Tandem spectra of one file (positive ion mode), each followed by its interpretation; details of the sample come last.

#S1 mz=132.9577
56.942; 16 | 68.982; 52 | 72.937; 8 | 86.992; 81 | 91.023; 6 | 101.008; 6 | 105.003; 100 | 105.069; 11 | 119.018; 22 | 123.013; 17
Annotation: Formula: undetermined. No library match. Elutes at 945 s.

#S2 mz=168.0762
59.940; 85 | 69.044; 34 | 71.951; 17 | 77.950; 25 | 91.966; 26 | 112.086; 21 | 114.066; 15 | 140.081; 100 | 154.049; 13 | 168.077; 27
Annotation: Ion formula probably C7H10N3O2+. A better scan would help confirm this. Elutes at 956 s.

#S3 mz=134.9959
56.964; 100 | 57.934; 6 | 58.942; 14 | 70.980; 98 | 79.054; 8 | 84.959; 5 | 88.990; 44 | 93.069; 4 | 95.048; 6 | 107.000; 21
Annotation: Likely calcium adduct ion: CaC2H7O4+. (p = 0.93). Elutes at 953 s.

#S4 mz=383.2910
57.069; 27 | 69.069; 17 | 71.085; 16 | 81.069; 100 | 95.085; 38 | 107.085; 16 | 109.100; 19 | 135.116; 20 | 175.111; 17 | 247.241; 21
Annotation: Likely the lipid FA 24:4 (C24H40O2, [M+Na]+). Another ion of the same compound would help confirm this. (p = 0.78). Elutes at 946 s.
Assigned peaks: 247.241: C18H31+ | 175.111: C12H15O+ | 135.116: C10H15+ | 109.100: C8H13+ | 107.085: C8H11+ | 95.085: C7H11+ | 81.069: C6H9+ | 71.085: C5H11+ | 69.069: C5H9+ | 57.069: C4H9+

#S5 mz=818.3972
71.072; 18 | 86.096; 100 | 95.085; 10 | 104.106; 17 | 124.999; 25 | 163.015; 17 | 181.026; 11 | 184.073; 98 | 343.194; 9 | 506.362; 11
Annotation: Low-mass fragments fit 104.106 C5H14NO+, 95.085 C7H11+, 86.096 C5H12N+. Commonly read as 104.106 (choline), though other structures fit. Formula: undetermined. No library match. Elutes at 949 s.

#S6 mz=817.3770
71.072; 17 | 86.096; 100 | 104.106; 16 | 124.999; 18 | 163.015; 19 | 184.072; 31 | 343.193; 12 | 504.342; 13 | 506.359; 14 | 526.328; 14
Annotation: Low-mass fragments fit 104.106 C5H14NO+, 86.096 C5H12N+. Commonly read as 104.106 (choline), though other structures fit. Formula: undetermined. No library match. Elutes at 947 s.

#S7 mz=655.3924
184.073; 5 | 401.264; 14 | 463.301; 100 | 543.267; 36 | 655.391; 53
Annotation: Ion C33H61NaO9P+, likely [M+Na]+ of C33H61O9P; structure open. Another ion of the same compound would help confirm this. (p = 0.74). Elutes at 950 s.
Assigned peaks: 655.391: precursor | 543.267: C25H45NaO9P+

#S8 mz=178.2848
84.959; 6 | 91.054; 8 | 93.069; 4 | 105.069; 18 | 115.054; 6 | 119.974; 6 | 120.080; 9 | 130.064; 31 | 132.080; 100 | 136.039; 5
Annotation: Formula: undetermined. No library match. Elutes at 948 s.

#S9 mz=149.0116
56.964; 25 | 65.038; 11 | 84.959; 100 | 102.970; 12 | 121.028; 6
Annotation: Likely calcium adduct ion: CaC3H9O4+. A better scan would help confirm this. (p = 0.94). Elutes at 955 s.

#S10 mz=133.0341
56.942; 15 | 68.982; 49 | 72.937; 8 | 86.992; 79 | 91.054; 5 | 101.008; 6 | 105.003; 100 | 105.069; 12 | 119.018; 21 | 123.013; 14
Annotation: Likely magnesium adduct ion: MgC3H9O4+. (p = 0.97). Elutes at 955 s.

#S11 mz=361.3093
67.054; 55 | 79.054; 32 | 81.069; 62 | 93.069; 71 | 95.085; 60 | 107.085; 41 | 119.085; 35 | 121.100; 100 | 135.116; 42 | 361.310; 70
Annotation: Likely the lipid FA 24:4 (C24H40O2, [M+H]+). (p = 0.83). Elutes at 946 s.
Assigned peaks: 361.310: precursor | 135.116: C10H15+ | 121.100: C9H13+ | 119.085: C9H11+ | 107.085: C8H11+ | 95.085: C7H11+ | 93.069: C7H9+ | 81.069: C6H9+ | 79.054: C6H7+ | 67.054: C5H7+

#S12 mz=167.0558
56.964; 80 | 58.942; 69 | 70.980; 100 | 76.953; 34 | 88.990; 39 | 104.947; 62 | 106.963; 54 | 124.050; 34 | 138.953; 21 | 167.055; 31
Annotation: Ion C6H7N4O2+, likely [M+H]+ of C6H6N4O2; structure open. Some main peaks are unassigned, so the spectrum may be mixed. Elutes at 952 s.

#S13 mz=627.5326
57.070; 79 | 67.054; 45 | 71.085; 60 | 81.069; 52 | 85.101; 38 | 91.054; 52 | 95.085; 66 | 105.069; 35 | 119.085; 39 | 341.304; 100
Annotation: Ion formula probably C41H71O4+. (p = 0.51). Elutes at 949 s.
Assigned peaks: 119.085: C9H11+ | 105.069: C8H9+ | 95.085: C7H11+ | 91.054: C7H7+ | 85.101: C6H13+ | 81.069: C6H9+ | 71.085: C5H11+ | 67.054: C5H7+ | 57.070: C4H9+

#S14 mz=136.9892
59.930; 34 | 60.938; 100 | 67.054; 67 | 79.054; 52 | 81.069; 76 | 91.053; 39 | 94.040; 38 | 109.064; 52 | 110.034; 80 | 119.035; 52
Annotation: Formula: undetermined. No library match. Elutes at 949 s.

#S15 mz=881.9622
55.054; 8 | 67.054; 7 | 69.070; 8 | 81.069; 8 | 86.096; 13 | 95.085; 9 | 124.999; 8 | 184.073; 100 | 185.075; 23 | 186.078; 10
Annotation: Low-mass fragments fit 95.085 C7H11+, 86.096 C5H12N+, 81.069 C6H9+, 69.070 C5H9+, 67.054 C5H7+, 55.054 C4H7+. Formula: undetermined. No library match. Elutes at 958 s.

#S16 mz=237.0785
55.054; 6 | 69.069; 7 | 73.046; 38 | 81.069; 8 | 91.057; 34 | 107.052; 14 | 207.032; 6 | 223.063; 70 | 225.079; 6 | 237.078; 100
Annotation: Likely siloxane background ion. (p = 0.95). Elutes at 952 s.

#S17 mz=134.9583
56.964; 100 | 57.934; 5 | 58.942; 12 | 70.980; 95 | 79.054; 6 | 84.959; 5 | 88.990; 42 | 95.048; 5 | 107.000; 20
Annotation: Formula: undetermined. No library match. Elutes at 949 s.

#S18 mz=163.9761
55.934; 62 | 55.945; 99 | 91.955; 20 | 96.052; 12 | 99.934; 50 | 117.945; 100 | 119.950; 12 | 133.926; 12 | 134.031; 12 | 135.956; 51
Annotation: Likely inorganic or metal-containing ion. (p = 0.80). Elutes at 950 s.

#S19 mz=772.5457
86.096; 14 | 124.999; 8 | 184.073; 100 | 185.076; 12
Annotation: Likely the lipid PC 34:3;O (C42H78NO9P, [M+H]+). (p = 0.87). Elutes at 949 s.
Assigned peaks: 184.073: C5H15NO4P+ | 124.999: C2H6O4P+ | 86.096: C5H12N+

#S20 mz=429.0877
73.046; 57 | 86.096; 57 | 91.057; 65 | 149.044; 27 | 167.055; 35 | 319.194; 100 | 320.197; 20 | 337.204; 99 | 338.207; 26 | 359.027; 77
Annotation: Likely metal adduct ion. (p = 0.78). Elutes at 959 s.

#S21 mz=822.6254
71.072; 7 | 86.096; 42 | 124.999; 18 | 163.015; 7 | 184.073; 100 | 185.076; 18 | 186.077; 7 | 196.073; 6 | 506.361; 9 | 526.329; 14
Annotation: Tentatively the lipid PC O-40:6 (C48H86NO7P, [M+H]+). The selected precursor is its M+2 isotope peak. (p = 0.56). Elutes at 947 s.

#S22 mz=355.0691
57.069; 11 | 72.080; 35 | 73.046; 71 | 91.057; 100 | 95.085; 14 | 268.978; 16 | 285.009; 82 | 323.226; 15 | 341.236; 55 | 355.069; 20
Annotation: Likely metal adduct ion. (p = 0.97). Elutes at 955 s.

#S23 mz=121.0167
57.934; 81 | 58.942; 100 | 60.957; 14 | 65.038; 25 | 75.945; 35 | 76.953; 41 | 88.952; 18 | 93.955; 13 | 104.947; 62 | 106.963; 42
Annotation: Likely inorganic or metal-containing ion. (p = 0.80). Elutes at 954 s.

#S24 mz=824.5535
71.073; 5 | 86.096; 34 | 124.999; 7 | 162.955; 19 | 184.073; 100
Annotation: Tentatively the lipid PC 36:2 (C44H84NO8P, [M+K]+). Another ion of the same compound would help confirm this. (p = 0.63). Elutes at 959 s.
Assigned peaks: 162.955: C2H5KO4P+ | 86.096: C5H12N+

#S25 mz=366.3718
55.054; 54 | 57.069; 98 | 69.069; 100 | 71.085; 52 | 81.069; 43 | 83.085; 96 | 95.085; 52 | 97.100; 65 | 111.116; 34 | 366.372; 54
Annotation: Ion C24H48NO+, likely [M+H]+ of C24H47NO; structure open. Likely class: Fatty Acyls. (p = 0.95). Elutes at 956 s.
Assigned peaks: 366.372: precursor | 111.116: C8H15+ | 97.100: C7H13+ | 95.085: C7H11+ | 83.085: C6H11+ | 81.069: C6H9+ | 71.085: C5H11+ | 69.069: C5H9+ | 57.069: C4H9+ | 55.054: C4H7+

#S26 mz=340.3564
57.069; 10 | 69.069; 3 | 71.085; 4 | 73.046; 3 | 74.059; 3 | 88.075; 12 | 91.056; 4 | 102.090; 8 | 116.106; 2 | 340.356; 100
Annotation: [M+H]+ of C22H45NO; a weak lead is Docosanamide, CCCCCCCCCCCCCCCCCCCCCC(N)=O or something close to it. Likely class: Fatty Acyls. (p = 0.63). Elutes at 948 s.
Structure candidates for C22H45NO [M+H]+, most likely first: Docosanamide, CCCCCCCCCCCCCCCCCCCCCC(N)=O, p=0.63 | not listed, p=0.37
Assigned peaks: 340.356: precursor | 116.106: C6H14NO+ | 102.090: C5H12NO+ | 88.075: C4H10NO+ | 74.059: C3H8NO+ | 71.085: C5H11+ | 69.069: C5H9+ | 57.069: C4H9+

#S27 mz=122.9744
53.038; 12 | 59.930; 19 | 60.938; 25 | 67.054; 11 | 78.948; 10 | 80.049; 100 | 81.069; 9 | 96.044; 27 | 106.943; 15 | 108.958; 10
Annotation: Formula: undetermined. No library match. Elutes at 958 s.

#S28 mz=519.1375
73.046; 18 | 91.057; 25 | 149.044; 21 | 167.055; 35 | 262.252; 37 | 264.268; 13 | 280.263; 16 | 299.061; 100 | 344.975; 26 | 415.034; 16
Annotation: Likely siloxane background ion. (p = 0.95). Elutes at 951 s.

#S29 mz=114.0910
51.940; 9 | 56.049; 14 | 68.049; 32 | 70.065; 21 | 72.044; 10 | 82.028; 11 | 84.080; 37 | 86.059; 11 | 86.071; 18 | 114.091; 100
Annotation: Ion C6H12NO+, likely [M+H]+ of C6H11NO; structure open. (p = 0.71). Elutes at 949 s.
Structure candidates for C6H11NO [M+H]+, most likely first: Caprolactam, OC1=NCCCCC1, p=0.16 | 2-imino-4-methylpentanal, CC(C)CC(=N)C=O, p=0.05 | 2-iminohexanal, CCCCC(=N)C=O, p=0.05 | not listed, p=0.74
Assigned peaks: 114.091: precursor | 86.059: C4H8NO+ loss of C2H4 | 84.080: C5H10N+ loss of CH2O | 72.044: C3H6NO+ loss of C3H6 | 70.065: C4H8N+ loss of C2H4O | 68.049: C4H6N+ loss of C2H6O | 56.049: C3H6N+ loss of C3H6O

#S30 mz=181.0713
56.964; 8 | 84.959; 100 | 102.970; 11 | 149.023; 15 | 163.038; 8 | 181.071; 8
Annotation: Ion formula probably C7H9N4O2+. A better scan would help confirm this. Some main peaks are unassigned, so the spectrum may be mixed. Elutes at 946 s.

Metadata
Source: Homo sapiens
Mass spectrometer: Orbitrap Fusion Lumos
Run details: extract: cold ethanol protein precipitation; material: plasma (NIST SRM 1950); method: C18 HSS T3, positive mode
Study: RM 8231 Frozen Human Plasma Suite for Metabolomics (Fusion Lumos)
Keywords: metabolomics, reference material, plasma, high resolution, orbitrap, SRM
